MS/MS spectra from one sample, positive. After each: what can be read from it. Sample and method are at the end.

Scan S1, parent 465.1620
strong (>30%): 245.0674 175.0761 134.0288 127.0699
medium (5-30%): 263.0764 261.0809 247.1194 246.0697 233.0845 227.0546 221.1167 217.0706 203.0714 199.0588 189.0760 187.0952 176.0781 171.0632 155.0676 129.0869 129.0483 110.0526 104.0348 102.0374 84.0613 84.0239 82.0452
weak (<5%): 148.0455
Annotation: Tentative composition C17H29N4O9S+. A better scan would help confirm this. (p = 0.59). tR 1.0 min.
Possible structures for C17H28N4O9S [M+H]+ (probability): CSCCC(NC(=O)C(C)N)C(=O)NC(CCC(=O)O)C(=O)NC(CC(=O)O)C(=O)O (in silico): 0.12; other: 0.88
Fragment ions: 102.0374 C4H8NS+; 104.0348 C3H6NO3+; 129.0483 C5H9N2S+; 171.0632 C6H9N3O3+•; 175.0761 C11H11O2+; 203.0714 C12H11O3+; 217.0706 C9H13O6+; 221.1167 C13H17O3+; 227.0546 C10H11O6+; 245.0674 C11H9N4O3+; 247.1194 C12H15N4O2+; 263.0764 C10H15O8+

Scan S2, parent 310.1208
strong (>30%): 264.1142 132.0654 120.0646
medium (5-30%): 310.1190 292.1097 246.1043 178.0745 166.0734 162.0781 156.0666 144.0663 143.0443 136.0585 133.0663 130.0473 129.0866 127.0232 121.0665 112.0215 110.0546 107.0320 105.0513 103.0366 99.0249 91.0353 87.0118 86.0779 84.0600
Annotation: Losses from the precursor: H2O to 292.1097, CH2O2 to 264.1142, CH2O2 + H2O to 246.1043. Fragments with one fitting formula: 144.0663 C6H10NO3+, 143.0443 C5H7N2O3+, 132.0654 C5H10NO3+, 120.0646 C4H10NO3+. tR 1.2 min.

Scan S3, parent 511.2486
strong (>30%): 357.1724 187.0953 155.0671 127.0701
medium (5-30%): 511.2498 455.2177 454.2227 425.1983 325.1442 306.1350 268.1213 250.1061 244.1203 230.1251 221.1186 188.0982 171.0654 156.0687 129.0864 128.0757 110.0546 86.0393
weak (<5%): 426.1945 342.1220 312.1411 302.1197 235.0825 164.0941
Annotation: Likely formula C22H34N6O8 ([M+H]+, ion C22H35N6O8+). A better scan would help confirm this. (p = 0.72). tR 1.2 min.
Possible structures for C22H34N6O8 [M+H]+ (probability): CC(NC(=O)C1CCCN1C(=O)CNC(=O)C1CC(O)CN1C(=O)C1CCCN1C(=O)CN)C(=O)O: 0.40; other: 0.60
Fragment ions: 171.0654 C8H11O4+; 230.1251 C8H16N5O3+; 244.1203 C12H14N5O+; 268.1213 C16H16N2O2+•; 306.1350 C16H20NO5+; 312.1411 C10H22N3O8+; 357.1724 C10H25N6O8+; 511.2498 precursor

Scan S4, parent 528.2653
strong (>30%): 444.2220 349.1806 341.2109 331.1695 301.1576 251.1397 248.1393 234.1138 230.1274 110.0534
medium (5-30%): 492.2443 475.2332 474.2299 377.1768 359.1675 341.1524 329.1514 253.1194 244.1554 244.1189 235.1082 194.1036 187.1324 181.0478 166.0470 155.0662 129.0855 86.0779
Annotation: Likely formula C23H37N5O9 ([M+H]+, ion C23H38N5O9+). A better scan would help confirm this. (p = 0.73). tR 1.2 min.
Possible structures for C23H37N5O9 [M+H]+ (probability): CC(C)CC(NCC(=O)C(O)C(O)C(O)CO)C(=O)NC(Cc1cnc[nH]1)C(=O)N1CCCC1C(=O)O (in silico): 0.12; other: 0.88
Fragment ions: 155.0662 C3H11N2O5+; 181.0478 C7H7N3O3+•; 187.1324 C10H19O3+; 194.1036 C8H12N5O+; 230.1274 C13H16N3O+; 234.1138 C13H16NO3+; 235.1082 C12H15N2O3+; 248.1393 C13H18N3O2+; 251.1397 C13H19N2O3+; 253.1194 C12H17N2O4+; 359.1675 C15H25N3O7+•; 474.2299 C20H34N4O9+•; 492.2443 C23H34N5O7+ loss of 2 H2O

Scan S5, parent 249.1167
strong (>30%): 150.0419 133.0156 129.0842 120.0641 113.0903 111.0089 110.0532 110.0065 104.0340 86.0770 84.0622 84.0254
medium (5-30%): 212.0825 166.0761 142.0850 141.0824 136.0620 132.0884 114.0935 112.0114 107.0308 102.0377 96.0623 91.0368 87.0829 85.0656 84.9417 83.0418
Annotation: Not annotated. tR 1.2 min.

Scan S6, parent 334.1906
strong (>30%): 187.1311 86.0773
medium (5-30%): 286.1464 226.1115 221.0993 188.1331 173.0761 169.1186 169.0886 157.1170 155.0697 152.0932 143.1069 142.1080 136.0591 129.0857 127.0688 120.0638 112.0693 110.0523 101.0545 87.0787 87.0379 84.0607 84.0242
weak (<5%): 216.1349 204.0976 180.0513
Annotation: Fragments with one fitting formula: 143.1069 C8H15O2+, 142.1080 C5H12N5+. tR 1.3 min.

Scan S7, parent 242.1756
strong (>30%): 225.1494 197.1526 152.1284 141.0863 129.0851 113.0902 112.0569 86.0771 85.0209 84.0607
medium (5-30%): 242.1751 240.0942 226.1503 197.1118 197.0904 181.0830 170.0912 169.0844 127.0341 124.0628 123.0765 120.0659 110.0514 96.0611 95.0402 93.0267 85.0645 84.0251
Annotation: Tentative composition C13H24NO3+. Much of the strong signal is not assigned to this ion. tR 1.3 min.

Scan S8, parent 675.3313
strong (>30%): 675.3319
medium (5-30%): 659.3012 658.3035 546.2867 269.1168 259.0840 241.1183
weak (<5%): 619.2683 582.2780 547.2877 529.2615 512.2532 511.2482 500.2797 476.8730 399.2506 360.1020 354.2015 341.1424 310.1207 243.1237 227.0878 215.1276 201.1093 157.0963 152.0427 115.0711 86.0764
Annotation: Likely formula C27H46N8O12 ([M+H]+, ion C27H47N8O12+). A better scan would help confirm this. (p = 0.77). tR 1.3 min.
Possible structures for C27H46N8O12 [M+H]+ (probability): CC(C)CC(NC(=O)C(CCC(=O)O)NC(=O)C(N)CCCN=C(N)N)C(=O)NC(CCC(=O)O)C(=O)NC(CCC(=O)O)C(=O)O: 0.12; CCC(C)C(NC(=O)C(CCC(=O)O)NC(=O)C(N)CCCNC(=N)N)C(=O)NC(CCC(=O)O)C(=O)NC(CCC(=O)O)C(=O)O (in silico): 0.03; other: 0.85
Fragment ions: 157.0963 C7H13N2O2+; 201.1093 C6H13N6O2+; 215.1276 C11H19O4+; 269.1168 C17H17O3+; 546.2867 C22H40N7O9+; 582.2780 C26H40N5O10+ loss of CH7N3O2; 619.2683 C23H39N8O12+ loss of C4H8; 658.3035 C27H44N7O12+ loss of NH3; 659.3012 C26H43N8O12+ loss of CH4; 675.3319 precursor

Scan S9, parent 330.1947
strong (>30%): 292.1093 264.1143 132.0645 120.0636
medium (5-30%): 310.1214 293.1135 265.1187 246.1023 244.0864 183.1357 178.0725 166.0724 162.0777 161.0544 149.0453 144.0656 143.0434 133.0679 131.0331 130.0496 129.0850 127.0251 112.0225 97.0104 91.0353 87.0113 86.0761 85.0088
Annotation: Fragments with one fitting formula: 130.0496 C5H8NO3+. tR 1.4 min.

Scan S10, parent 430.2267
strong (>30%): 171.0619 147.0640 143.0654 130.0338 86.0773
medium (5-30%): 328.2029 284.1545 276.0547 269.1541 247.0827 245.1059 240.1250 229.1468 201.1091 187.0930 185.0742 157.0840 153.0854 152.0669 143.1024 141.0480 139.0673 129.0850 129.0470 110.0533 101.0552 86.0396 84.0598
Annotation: Tentative composition C18H32N5O7+. A better scan would help confirm this. tR 1.4 min.

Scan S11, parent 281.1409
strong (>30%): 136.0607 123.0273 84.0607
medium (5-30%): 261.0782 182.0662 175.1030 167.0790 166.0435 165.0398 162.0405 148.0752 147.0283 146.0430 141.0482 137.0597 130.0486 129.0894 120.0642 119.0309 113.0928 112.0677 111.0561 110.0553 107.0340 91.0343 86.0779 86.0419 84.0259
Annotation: Fragments with one fitting formula: 111.0561 C5H7N2O+. tR 1.4 min.

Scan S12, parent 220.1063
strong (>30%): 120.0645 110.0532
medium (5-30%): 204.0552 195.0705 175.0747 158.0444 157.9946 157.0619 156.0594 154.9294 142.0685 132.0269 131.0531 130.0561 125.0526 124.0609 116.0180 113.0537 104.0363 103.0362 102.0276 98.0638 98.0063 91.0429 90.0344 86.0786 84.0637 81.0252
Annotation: Unassigned. tR 1.4 min.

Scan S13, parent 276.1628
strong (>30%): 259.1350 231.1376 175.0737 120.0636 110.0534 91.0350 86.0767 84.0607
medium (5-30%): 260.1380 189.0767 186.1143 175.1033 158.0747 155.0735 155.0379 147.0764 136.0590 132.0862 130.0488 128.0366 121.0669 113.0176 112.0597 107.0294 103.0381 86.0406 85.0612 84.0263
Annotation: Losses from the precursor: NH3 to 259.1350. Fragments with one fitting formula: 103.0381 C4H7O3+. tR 1.4 min.

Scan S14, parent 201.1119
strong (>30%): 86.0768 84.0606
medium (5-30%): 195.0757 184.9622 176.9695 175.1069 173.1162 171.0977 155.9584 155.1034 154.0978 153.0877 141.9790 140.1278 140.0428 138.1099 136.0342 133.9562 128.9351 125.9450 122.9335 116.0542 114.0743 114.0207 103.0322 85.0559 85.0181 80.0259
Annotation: Tentative composition C10H17O4+. Much of the strong signal is not assigned to this ion. tR 1.5 min.

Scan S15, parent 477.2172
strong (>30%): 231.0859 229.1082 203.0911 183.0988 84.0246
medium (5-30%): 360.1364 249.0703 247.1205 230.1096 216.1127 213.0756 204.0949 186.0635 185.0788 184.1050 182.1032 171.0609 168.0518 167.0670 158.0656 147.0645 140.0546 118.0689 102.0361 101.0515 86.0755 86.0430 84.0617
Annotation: Likely formula C19H32N4O10 ([M+H]+, ion C19H33N4O10+). A better scan would help confirm this. (p = 0.77). tR 1.5 min.
Fragment ions: 140.0546 C3H10NO5+; 147.0645 C6H11O4+; 167.0670 C4H11N2O5+; 171.0609 C3H11N2O6+; 182.1032 C6H16NO5+; 203.0911 C9H15O5+; 213.0756 C10H13O5+; 216.1127 C12H14N3O+; 231.0859 C10H15O6+; 249.0703 C8H13N2O7+

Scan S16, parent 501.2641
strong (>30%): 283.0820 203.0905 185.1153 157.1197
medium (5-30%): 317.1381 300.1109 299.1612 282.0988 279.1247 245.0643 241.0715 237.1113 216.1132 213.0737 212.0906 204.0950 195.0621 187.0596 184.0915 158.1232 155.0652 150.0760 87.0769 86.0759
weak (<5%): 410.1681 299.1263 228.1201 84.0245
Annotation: Tentative composition C21H37N6O8+. A better scan would help confirm this. (p = 0.61). tR 1.5 min.
Possible structures for C21H36N6O8 [M+H]+ (probability): CC(C)CC(NC(=O)C(C)N)C(=O)NC(CC(N)=O)C(=O)NC(CO)C(=O)N1CCCC1C(=O)O: 0.08; CCC(C)C(N)C(=O)NC(C)C(=O)NCC(=O)NCC(=O)N1CCCC1C(=O)NC(CO)C(=O)O: 0.05; other: 0.87
Fragment ions: 150.0760 C5H12NO4+; 185.1153 C6H13N6O+; 187.0596 C8H11O5+; 203.0905 C9H15O5+; 213.0737 C6H9N6O3+; 216.1132 C12H14N3O+; 228.1201 C6H18N3O6+; 237.1113 C13H17O4+; 282.0988 C13H16NO6+; 283.0820 C13H15O7+; 299.1612 C14H23N2O5+

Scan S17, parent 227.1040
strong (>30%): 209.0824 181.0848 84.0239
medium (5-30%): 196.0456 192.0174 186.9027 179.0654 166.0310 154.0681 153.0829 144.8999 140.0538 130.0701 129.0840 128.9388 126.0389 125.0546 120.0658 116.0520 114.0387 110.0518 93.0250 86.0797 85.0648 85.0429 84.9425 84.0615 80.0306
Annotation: Tentative composition C10H15N2O4+. A better scan would help confirm this. Much of the strong signal is not assigned to this ion. tR 1.5 min.

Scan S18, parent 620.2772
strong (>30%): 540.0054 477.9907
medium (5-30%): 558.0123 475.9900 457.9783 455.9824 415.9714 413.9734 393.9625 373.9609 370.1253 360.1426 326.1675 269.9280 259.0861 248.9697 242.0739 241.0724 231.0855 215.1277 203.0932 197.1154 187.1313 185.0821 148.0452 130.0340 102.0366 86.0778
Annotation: The ion is C25H42N5O13+. A better scan would help confirm this. Much of the strong signal is not assigned to this ion. tR 1.5 min.

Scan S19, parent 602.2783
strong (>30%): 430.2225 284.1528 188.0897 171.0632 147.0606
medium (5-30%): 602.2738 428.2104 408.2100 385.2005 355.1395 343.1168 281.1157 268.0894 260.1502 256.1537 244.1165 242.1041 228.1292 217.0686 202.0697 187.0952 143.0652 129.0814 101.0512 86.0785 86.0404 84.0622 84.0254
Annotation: Likely formula C24H39N7O11 ([M+H]+, ion C24H40N7O11+). A better scan would help confirm this. (p = 0.90). tR 1.5 min.
Fragment ions: 202.0697 C6H10N4O4+•; 228.1292 C5H18N5O5+; 242.1041 C12H12N5O+; 256.1537 C13H22NO4+; 268.0894 C6H14N5O7+; 284.1528 C17H20N2O2+•; 355.1395 C17H23O8+; 408.2100 C15H30N5O8+; 430.2225 C22H30N4O5+•; 602.2738 precursor

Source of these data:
Mass spectrometer: maXis
Run type: medium control
Time: 72 h anaerobic incubation
Strain: Parvimonas micra CC57A
Medium: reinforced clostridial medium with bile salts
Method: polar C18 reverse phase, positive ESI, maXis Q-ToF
Extract: methanol
Study: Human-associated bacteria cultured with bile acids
